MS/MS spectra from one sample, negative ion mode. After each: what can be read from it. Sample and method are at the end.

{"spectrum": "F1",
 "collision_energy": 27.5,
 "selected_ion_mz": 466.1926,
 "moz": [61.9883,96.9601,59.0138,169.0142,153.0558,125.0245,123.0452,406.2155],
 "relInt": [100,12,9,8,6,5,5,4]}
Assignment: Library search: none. Tentative formulas, best first: C19H32NO12- 0.89. Low-mass fragments fit 153.0558 C8H9O3-, 125.0245 C6H5O3-, 59.0138 C2H3O2-.

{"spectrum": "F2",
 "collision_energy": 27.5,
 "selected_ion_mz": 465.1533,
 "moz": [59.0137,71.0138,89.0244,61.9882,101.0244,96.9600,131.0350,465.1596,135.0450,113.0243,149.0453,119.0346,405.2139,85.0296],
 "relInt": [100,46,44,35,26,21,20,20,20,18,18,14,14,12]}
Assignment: Best ion formula, uncertain: C20H30ClO10-.

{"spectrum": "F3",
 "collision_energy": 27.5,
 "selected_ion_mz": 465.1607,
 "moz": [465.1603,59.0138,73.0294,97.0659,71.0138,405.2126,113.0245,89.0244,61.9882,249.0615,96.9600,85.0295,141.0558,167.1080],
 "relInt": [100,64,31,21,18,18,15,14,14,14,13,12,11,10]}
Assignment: Assigned ions: 97.0659 C6H9O-, 73.0294 C3H5O2-, 71.0138 C3H3O2-, 59.0138 C2H3O2-. Best ion formula, uncertain: C19H29O13-.

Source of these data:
Source given for the study: Camellia sinensis
MS platform: Q Exactive
Project: Reference metabolome of Camellia sinensis, several tissues, redundant spectra removed
